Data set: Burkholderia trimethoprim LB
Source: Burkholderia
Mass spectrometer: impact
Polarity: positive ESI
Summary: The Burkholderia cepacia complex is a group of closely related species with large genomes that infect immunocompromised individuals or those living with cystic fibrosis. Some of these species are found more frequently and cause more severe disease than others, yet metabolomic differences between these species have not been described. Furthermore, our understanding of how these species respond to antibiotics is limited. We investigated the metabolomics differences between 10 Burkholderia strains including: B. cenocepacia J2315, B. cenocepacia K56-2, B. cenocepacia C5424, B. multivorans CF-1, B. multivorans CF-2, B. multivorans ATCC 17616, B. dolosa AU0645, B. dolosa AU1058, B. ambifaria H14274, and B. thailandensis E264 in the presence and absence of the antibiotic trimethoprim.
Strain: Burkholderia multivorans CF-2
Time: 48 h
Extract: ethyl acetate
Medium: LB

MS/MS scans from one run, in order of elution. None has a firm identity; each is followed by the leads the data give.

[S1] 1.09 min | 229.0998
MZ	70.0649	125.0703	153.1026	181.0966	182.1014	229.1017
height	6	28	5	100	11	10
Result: Tentatively cyclo(methionylpropyl), CSCCC1NC(=O)C2CCCN2C1=O or a related isomer (C10H16N2O2S, [M+H]+).
Ranked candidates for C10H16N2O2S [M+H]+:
cyclo(methionylpropyl), CSCCC1NC(=O)C2CCCN2C1=O (0.60)
something else (0.40)
Annotated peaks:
70.0649: C4H8N+
125.0703: C6H9N2O+
153.1026: C8H13N2O+ (loss of C2H4OS)
181.0966: C9H13N2O2+ (loss of CH4S)
229.1017: C10H17N2O2S+ precursor

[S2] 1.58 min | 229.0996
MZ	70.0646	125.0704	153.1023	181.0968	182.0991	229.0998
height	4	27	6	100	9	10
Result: Tentatively cyclo(methionylpropyl), CSCCC1NC(=O)C2CCCN2C1=O or a related isomer (C10H16N2O2S, [M+H]+).
Ranked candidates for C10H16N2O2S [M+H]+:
cyclo(methionylpropyl), CSCCC1NC(=O)C2CCCN2C1=O (0.60)
something else (0.40)
Annotated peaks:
70.0646: C4H8N+
125.0704: C6H9N2O+
153.1023: C8H13N2O+ (loss of C2H4OS)
181.0968: C9H13N2O2+ (loss of CH4S)
229.0998: C10H17N2O2S+ precursor

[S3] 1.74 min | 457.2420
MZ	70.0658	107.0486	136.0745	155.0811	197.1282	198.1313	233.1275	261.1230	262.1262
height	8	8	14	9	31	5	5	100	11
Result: Tentatively Mabetailiamide, CC(C)C1NC(=O)C2CCCN2C(=O)C(Cc2ccc(O)cc2)NC(=O)C2CCCN2C1=O or a related isomer (C24H32N4O5, [M+H]+). Class: Carboxylic acids and derivatives.
Ranked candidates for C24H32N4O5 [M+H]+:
Mabetailiamide, CC(C)C1NC(=O)C2CCCN2C(=O)C(Cc2ccc(O)cc2)NC(=O)C2CCCN2C1=O (0.60)
something else (0.40)
Annotated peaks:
70.0658: C4H8N+
107.0486: C7H7O+
136.0745: C8H10NO+
155.0811: C7H11N2O2+
197.1282: C10H17N2O2+
233.1275: C13H17N2O2+
261.1230: C14H17N2O3+

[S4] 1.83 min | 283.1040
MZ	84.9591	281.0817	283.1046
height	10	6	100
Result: Best ion formula, uncertain: C14H16N2NaO3+. This scan alone may not settle the call.

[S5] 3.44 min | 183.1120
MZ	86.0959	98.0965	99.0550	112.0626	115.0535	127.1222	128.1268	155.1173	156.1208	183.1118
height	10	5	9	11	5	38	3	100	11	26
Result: Likely formula C9H14N2O2 ([M+H]+, ion C9H15N2O2+).
Ranked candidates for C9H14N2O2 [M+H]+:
Cyclo(dehydroala-Leu), C=C1NC(=O)C(CC(C)C)NC1=O (0.25)
Brevibactin B, CC=C1NC(=O)C(C(C)C)NC1=O (0.04)
something else (0.71)
Annotated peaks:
86.0959: C5H12N+ (loss of C4H3NO2)
98.0965: C6H12N+ (loss of C3H3NO2)
99.0550: C4H7N2O+ (loss of C5H8O)
127.1222: C7H15N2+ (loss of C2O2)
155.1173: C8H15N2O+ (loss of CO)
183.1118: C9H15N2O2+ precursor

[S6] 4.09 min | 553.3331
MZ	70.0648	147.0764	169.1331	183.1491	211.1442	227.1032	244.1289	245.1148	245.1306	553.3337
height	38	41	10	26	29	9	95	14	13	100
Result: Tentatively CC(C)CC(N)C(=O)N1CCCC1C(=O)NC(C(=O)N1CCCC1C(=O)NC(CCC(N)=O)C(=O)O)C(C)C or a related isomer (C26H44N6O7, [M+H]+).
Ranked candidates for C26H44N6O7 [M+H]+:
CC(C)CC(N)C(=O)N1CCCC1C(=O)NC(C(=O)N1CCCC1C(=O)NC(CCC(N)=O)C(=O)O)C(C)C (0.54)
something else (0.46)
Annotated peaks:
70.0648: C4H8N+
147.0764: C5H11N2O3+
169.1331: C9H17N2O+
183.1491: C10H19N2O+
211.1442: C11H19N2O2+
244.1289: C10H18N3O4+
245.1148: C11H13N6O+
553.3337: C26H45N6O7+ precursor

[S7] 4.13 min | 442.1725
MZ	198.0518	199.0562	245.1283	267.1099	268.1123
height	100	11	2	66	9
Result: Candidate ion formulas, none certain: C19H29N3O7P+ (score 0.49, explains 100%); C24H25N3NaO4+ (score 0.08, explains 100%). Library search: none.

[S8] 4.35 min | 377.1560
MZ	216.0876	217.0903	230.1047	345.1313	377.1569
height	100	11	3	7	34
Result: Likely formula C16H20N6O5 ([M+H]+, ion C16H21N6O5+).
Ranked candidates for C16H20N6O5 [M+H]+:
COC(=O)NC(CCc1c(C)nc2n(C)c3nc[nH]c3c(=O)n12)C(=O)OC (0.48)
something else (0.52)
Annotated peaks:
216.0876: C10H10N5O+
377.1569: C16H21N6O5+ precursor

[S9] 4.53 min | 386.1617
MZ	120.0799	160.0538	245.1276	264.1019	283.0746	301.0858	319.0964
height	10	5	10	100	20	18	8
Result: Candidate ion formulas, none certain: C21H25ClN3O2+ (score 0.65, explains 73%). If right, neutral C21H24ClN3O2, [M+H]+. Assuming C21H25ClN3O2+: assigned ions: 264.1019 C17H14NO2+, 245.1276 C14H17N2O2+, 120.0799 C8H10N+. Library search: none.

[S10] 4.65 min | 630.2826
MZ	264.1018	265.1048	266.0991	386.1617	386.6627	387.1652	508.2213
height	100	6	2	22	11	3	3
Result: Candidate ion formulas, none certain: C32H44N3O8S+ (score 0.12, explains 88%). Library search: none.

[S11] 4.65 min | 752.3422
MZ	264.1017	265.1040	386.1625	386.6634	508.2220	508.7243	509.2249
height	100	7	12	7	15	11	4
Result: Best ion formula, uncertain: C35H51N7NaO8S+. Another ion of the same compound would help confirm this.

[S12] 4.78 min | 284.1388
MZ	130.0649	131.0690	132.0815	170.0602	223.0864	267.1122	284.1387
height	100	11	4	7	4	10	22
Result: [M+H]+ of C16H17N3O2; probably cyclo(L-Trp-L-Pro), O=C1NC(Cc2c[nH]c3ccccc23)C(=O)N2CCCC12 or a near isomer.
Ranked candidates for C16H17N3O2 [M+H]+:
cyclo(L-Trp-L-Pro), O=C1NC(Cc2c[nH]c3ccccc23)C(=O)N2CCCC12 (0.78)
something else (0.22)
Annotated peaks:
130.0649: C9H8N+
170.0602: C11H8NO+
223.0864: C14H11N2O+ (loss of C2H7NO)
267.1122: C16H15N2O2+ (loss of NH3)
284.1387: C16H18N3O2+ precursor

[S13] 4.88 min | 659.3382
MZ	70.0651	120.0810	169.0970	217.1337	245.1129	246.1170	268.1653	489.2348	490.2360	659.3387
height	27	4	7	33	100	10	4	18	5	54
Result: [M+H]+ of C32H46N6O9; probably CC(NC(=O)C(N)C(C)C)C(=O)N1CCCC1C(=O)NC(Cc1ccccc1)C(=O)N1CCCC1C(=O)NC(CCC(=O)O)C(=O)O or a near isomer. Class: Carboxylic acids and derivatives.
Ranked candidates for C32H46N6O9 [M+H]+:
CC(NC(=O)C(N)C(C)C)C(=O)N1CCCC1C(=O)NC(Cc1ccccc1)C(=O)N1CCCC1C(=O)NC(CCC(=O)O)C(=O)O (0.72)
something else (0.28)
Annotated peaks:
70.0651: C4H8N+
120.0810: C8H10N+
169.0970: C8H13N2O2+
217.1337: C13H17N2O+
245.1129: C10H17N2O5+
659.3387: C32H47N6O9+ precursor

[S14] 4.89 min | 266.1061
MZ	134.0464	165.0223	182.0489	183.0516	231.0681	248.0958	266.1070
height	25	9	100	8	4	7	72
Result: [M+H]+ of C11H15N5OS, probably CSc1nc(NCC=C(C)CO)c2[nH]cnc2n1. Class: Imidazopyrimidines.
Ranked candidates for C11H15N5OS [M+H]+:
CSc1nc(NCC=C(C)CO)c2[nH]cnc2n1 (0.73)
something else (0.27)
Annotated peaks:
134.0464: C5H4N5+
165.0223: C6H5N4S+
182.0489: C6H8N5S+ (loss of C5H8O)
248.0958: C11H14N5S+ (loss of H2O)
266.1070: C11H16N5OS+ precursor

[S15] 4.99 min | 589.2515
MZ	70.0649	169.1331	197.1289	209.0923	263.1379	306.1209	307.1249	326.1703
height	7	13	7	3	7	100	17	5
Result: [2M+Na]+ of C16H17N3O2; probably cyclo(L-Trp-L-Pro), O=C1NC(Cc2c[nH]c3ccccc23)C(=O)N2CCCC12 or a near isomer. Another ion of the same compound would help confirm this.
Annotated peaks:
70.0649: C4H8N+
169.1331: C9H17N2O+
263.1379: C14H19N2O3+
306.1209: C16H17N3NaO2+

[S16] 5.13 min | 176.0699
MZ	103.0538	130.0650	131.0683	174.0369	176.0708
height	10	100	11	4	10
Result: Tentatively Indole-3-acetic acid, O=C(O)Cc1c[nH]c2ccccc12 (C10H9NO2, [M+H]+). Class: Indoles and derivatives.
Ranked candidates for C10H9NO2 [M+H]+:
Indole-3-acetic acid, O=C(O)Cc1c[nH]c2ccccc12 (0.64)
something else (0.36)
Annotated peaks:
103.0538: C8H7+ (loss of C2H3NO2)
130.0650: C9H8N+ (loss of CH2O2)
176.0708: C10H10NO2+ precursor

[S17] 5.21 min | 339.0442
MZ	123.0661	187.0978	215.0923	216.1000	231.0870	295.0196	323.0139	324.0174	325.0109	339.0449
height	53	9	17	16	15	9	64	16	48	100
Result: [M+H]+ of C13H15BrN4O2, probably Brodimoprim, COc1cc(Cc2cnc(N)nc2N)cc(OC)c1Br. Class: Phenol ethers.
Ranked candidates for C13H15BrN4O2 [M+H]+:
Brodimoprim, COc1cc(Cc2cnc(N)nc2N)cc(OC)c1Br (0.78)
COc1cc(Cc2cnc(N)nc2N)cc(Br)c1OC (0.12)
something else (0.10)
Annotated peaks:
123.0661: C5H7N4+
187.0978: C10H11N4+
215.0923: C11H11N4O+
216.1000: C11H12N4O+•
231.0870: C11H11N4O2+
323.0139: C12H12BrN4O2+ (loss of CH4)
339.0449: C13H16BrN4O2+ precursor

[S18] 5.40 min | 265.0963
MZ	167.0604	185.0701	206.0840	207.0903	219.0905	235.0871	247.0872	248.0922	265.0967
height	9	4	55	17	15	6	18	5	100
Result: [M+H]+ of C16H12N2O2, probably Perlolyrine, OCc1ccc(-c2nccc3c2[nH]c2ccccc23)o1.
Ranked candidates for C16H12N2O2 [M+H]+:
Perlolyrine, OCc1ccc(-c2nccc3c2[nH]c2ccccc23)o1 (0.74)
something else (0.26)
Annotated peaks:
167.0604: C11H7N2+ (loss of C5H6O2)
185.0701: C11H9N2O+ (loss of C5H4O)
206.0840: C14H10N2+•
219.0905: C15H11N2+ (loss of CH2O2)
235.0871: C15H11N2O+ (loss of CH2O)
265.0967: C16H13N2O2+ precursor

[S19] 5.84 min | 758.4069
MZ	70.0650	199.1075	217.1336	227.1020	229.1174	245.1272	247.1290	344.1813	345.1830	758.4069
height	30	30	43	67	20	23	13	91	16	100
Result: Likely formula C37H55N7O10 ([M+H]+, ion C37H56N7O10+).
Ranked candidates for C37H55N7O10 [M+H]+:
CC(NC(=O)C(N)C(C)C)C(=O)N1CCCC1C(=O)NC(Cc1ccccc1)C(=O)N1CCCC1C(=O)NC(CCC(=O)O)C(=O)NC(C(=O)O)C(C)C (in silico) (0.22)
something else (0.78)
Annotated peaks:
70.0650: C4H8N+
199.1075: C9H15N2O3+
217.1336: C13H17N2O+
227.1020: C10H15N2O4+
229.1174: C10H17N2O4+
245.1272: C14H17N2O2+
758.4069: C37H56N7O10+ precursor

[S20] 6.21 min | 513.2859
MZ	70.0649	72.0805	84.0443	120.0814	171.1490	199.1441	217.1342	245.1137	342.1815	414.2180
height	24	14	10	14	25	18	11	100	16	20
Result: Fragments with one fitting formula: 171.1490 C9H19N2O+, 84.0443 C4H6NO+, 72.0805 C4H10N+, 70.0649 C4H8N+. Commonly read as 70.0649 (proline immonium), though other structures fit. Formula: undetermined. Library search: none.

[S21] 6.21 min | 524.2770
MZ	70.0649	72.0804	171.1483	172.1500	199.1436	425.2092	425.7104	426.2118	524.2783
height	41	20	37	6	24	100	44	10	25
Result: Fragments with one fitting formula: 72.0804 C4H10N+, 70.0649 C4H8N+. Commonly read as 70.0649 (proline immonium), though other structures fit. Formula: undetermined. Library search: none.

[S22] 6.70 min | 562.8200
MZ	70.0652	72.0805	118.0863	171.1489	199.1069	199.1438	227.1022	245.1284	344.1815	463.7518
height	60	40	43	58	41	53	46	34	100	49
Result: Fragments with one fitting formula: 171.1489 C9H19N2O+, 118.0863 C5H12NO2+, 72.0805 C4H10N+, 70.0652 C4H8N+. Commonly read as 70.0652 (proline immonium), though other structures fit. Formula: undetermined. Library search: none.

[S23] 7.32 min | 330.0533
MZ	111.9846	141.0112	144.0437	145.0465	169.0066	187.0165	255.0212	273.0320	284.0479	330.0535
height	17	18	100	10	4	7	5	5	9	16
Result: [M+H]+ of C15H11N3O4S, probably Indolokine A3, O=C(O)CNC(=O)c1csc(C(=O)c2c[nH]c3ccccc23)n1. Class: Carboxylic acids and derivatives.
Ranked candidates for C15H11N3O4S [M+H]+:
Indolokine A3, O=C(O)CNC(=O)c1csc(C(=O)c2c[nH]c3ccccc23)n1 (0.79)
something else (0.21)
Annotated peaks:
111.9846: C4H2NOS+
141.0112: C5H5N2OS+
144.0437: C9H6NO+
255.0212: C13H7N2O2S+ (loss of C2H5NO2)
273.0320: C13H9N2O3S+ (loss of C2H3NO)
284.0479: C14H10N3O2S+ (loss of CH2O2)
330.0535: C15H12N3O4S+ precursor

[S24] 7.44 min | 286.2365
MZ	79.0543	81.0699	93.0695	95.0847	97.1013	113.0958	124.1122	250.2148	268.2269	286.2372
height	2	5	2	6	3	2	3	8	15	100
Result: Likely formula C16H31NO3 ([M+H]+, ion C16H32NO3+).
Annotated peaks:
79.0543: C6H7+
81.0699: C6H9+
93.0695: C7H9+
95.0847: C7H11+
97.1013: C7H13+
113.0958: C7H13O+
124.1122: C8H14N+
268.2269: C16H30NO2+ (loss of H2O)
286.2372: C16H32NO3+ precursor

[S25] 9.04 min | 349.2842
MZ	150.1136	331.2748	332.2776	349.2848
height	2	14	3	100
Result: Likely formula C21H36N2O2 ([M+H]+, ion C21H37N2O2+).
Annotated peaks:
331.2748: C21H35N2O+ (loss of H2O)
349.2848: C21H37N2O2+ precursor

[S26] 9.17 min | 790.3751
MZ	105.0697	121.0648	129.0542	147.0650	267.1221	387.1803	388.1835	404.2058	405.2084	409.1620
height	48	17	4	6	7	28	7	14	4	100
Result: Fragments with one fitting formula: 147.0650 C6H11O4+, 121.0648 C8H9O+, 105.0697 C8H9+. Formula: undetermined. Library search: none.

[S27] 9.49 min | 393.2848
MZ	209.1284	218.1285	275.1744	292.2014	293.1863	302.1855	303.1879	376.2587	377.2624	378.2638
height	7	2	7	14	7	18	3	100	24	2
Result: Tentatively CC(C)(C)C(=O)Nc1cc(NC(=O)C(C)(C)C)cc(NC(=O)C(C)(C)C)c1 (C21H33N3O3, [M+NH4]+).
Ranked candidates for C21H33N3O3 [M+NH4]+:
CC(C)(C)C(=O)Nc1cc(NC(=O)C(C)(C)C)cc(NC(=O)C(C)(C)C)c1 (0.67)
N-[3,5-bis(2-methylbutanoylamino)phenyl]-2-methylbutanamide, CCC(C)C(=O)Nc1cc(NC(=O)C(C)CC)cc(NC(=O)C(C)CC)c1 (0.05)
something else (0.28)
Annotated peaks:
209.1284: C11H17N2O2+
275.1744: C16H23N2O2+
292.2014: C16H26N3O2+
293.1863: C16H25N2O3+
376.2587: C21H34N3O3+ (loss of NH3)

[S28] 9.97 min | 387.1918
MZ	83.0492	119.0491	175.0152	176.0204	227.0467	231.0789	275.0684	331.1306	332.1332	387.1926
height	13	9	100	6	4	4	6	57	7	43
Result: Best ion formula, uncertain: C19H32O6P+.
Ranked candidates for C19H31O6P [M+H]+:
CC(C)(C)c1ccc(OP2(=O)OCC(CO)(CO)CO2)c(C(C)(C)C)c1 (in silico) (0.18)
something else (0.82)
Annotated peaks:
83.0492: C5H7O+
119.0491: C8H7O+
175.0152: C6H8O4P+
227.0467: C10H12O4P+
331.1306: C15H24O6P+ (loss of C4H8)
387.1926: C19H32O6P+ precursor

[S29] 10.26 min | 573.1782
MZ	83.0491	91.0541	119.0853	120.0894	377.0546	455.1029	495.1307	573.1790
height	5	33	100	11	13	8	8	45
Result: Fragments with one fitting formula: 119.0853 C9H11+, 91.0541 C7H7+. Commonly read as 91.0541 (benzyl or tropylium), though other structures fit. Candidate ion formulas, none certain: C19H34N4O14P+ (score 0.09, explains 100%). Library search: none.

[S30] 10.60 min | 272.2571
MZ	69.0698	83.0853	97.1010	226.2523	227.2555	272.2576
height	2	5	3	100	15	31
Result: Tentatively 2-aminohexadecanoic acid, CCCCCCCCCCCCCCC(N)C(=O)O or a related isomer (C16H33NO2, [M+H]+). Class: Carboxylic acids and derivatives.
Ranked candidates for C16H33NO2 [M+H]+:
2-aminohexadecanoic acid, CCCCCCCCCCCCCCC(N)C(=O)O (0.53)
something else (0.47)
Annotated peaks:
83.0853: C6H11+
226.2523: C15H32N+ (loss of CH2O2)
272.2576: C16H34NO2+ precursor

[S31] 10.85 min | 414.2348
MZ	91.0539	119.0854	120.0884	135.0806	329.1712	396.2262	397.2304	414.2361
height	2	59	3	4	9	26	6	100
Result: Fragments with one fitting formula: 135.0806 C9H11O+, 119.0854 C9H11+. Candidate ion formulas, none certain: C21H33N3NaO4+ (score 0.32, explains 82%); C22H41BrNO+ (score 0.15, explains 82%). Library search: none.

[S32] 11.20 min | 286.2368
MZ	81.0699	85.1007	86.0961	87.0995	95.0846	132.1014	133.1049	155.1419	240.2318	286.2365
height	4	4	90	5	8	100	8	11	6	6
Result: Tentatively 2-(decanoylamino)hexanoic acid, CCCCCCCCCC(=O)NC(CCCC)C(=O)O or a related isomer (C16H31NO3, [M+H]+).
Ranked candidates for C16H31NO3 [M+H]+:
Leu-C10:0, CCCCCCCCCC(=O)NC(CC(C)C)C(=O)O (0.30)
2-(decanoylamino)hexanoic acid, CCCCCCCCCC(=O)NC(CCCC)C(=O)O (0.04)
2-(decanoylamino)-3-methylpentanoic acid, CCCCCCCCCC(=O)NC(C(=O)O)C(C)CC (in silico) (0.03)
something else (0.63)
Annotated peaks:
81.0699: C6H9+
85.1007: C6H13+
86.0961: C5H12N+
95.0846: C7H11+
132.1014: C6H14NO2+
155.1419: C10H19O+
240.2318: C15H30NO+ (loss of CH2O2)
286.2365: C16H32NO3+ precursor

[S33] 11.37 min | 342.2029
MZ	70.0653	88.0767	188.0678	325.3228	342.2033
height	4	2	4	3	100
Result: Tentatively Phe-C10:0, CCCCCCCCCC(=O)NC(Cc1ccccc1)C(=O)O (C19H29NO3, [M+Na]+). Class: Carboxylic acids and derivatives.
Ranked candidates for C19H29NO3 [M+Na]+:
Phe-C10:0, CCCCCCCCCC(=O)NC(Cc1ccccc1)C(=O)O (0.50)
something else (0.50)
Annotated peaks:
70.0653: C4H8N+
188.0678: C9H11NNaO2+
342.2033: C19H29NNaO3+ precursor

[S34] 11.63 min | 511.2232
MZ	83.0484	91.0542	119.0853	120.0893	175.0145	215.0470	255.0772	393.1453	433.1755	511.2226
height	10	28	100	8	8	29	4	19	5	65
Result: Best ion formula, uncertain: C29H36O6P+.
Ranked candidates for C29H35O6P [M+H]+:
CC(C)(c1ccccc1)c1ccc(OP2(=O)OCC(CO)(CO)CO2)c(C(C)(C)c2ccccc2)c1 (in silico) (0.10)
something else (0.90)
Annotated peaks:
83.0484: C5H7O+
91.0542: C7H7+
119.0853: C9H11+
175.0145: C6H8O4P+
215.0470: C9H12O4P+
255.0772: C12H16O4P+
393.1453: C20H26O6P+
433.1755: C23H30O6P+ (loss of C6H6)
511.2226: C29H36O6P+ precursor
